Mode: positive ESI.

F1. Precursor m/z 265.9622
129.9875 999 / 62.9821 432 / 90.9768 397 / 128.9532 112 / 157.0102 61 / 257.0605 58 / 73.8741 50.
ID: Likely inorganic or metal-containing ion. Estimated probability 0.80. Retention time: 6.8 min.

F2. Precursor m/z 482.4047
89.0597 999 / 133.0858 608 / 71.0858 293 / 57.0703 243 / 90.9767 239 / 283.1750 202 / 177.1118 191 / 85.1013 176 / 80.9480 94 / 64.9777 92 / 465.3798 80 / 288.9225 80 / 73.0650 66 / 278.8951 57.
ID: Likely formula C25H52O7 ([M+NH4]+, ion C25H56NO7+). Estimated probability 0.87. Retention time: 7.4 min.
Candidates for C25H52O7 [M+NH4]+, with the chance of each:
  CCCCCCCCCCCCCOCCOCCOCCOCCOCCOCCO, p=0.29
  CCCCCCCCCCCC(C)OCCOCCOCCOCCOCCOCCO (in silico), p=0.06
  something else, p=0.65

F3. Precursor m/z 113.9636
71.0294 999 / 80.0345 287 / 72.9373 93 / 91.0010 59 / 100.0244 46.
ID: Reads as iron adduct ion (FeC2H4NO+). This scan alone may not settle the call. Estimated probability 0.95. Retention time: 7.1 min.

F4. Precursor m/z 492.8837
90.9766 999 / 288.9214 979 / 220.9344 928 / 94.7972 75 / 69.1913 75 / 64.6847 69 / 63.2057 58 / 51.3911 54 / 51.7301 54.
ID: Likely inorganic or metal-containing ion. Estimated probability 0.80. Retention time: 6.9 min.

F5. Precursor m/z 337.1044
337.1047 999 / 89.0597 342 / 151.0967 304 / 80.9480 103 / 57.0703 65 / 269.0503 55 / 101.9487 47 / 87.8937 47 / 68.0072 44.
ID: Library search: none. Formula: undetermined. Retention time: 7.0 min.

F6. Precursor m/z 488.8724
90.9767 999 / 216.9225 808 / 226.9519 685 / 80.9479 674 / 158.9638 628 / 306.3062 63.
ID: Likely inorganic or metal-containing ion. Estimated probability 0.80. Retention time: 6.9 min.

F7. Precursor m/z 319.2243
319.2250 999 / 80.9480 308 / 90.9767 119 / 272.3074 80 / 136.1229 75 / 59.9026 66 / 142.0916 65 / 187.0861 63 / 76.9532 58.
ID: The ion is C18H32NaO3+. Another ion of the same compound would help confirm this. Retention time: 6.7 min.

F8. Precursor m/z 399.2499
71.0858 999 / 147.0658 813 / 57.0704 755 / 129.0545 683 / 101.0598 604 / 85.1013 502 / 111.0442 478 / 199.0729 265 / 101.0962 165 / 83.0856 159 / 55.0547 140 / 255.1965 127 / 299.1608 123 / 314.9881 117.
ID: Likely Tri(butoxyethyl)phosphate, CCCCOCCOP(=O)(OCCOCCCC)OCCOCCCC or a close isomer (C18H39O7P, [M+H]+). This scan alone may not settle the call. Estimated probability 0.81. Retention time: 7.2 min.

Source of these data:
Mass spectrometer: Q Exactive
Run type: blank
Method: C18 RP UHPLC positive, Q Exactive
Data set: Neurogerm Core buffer-stored samples.
Keywords: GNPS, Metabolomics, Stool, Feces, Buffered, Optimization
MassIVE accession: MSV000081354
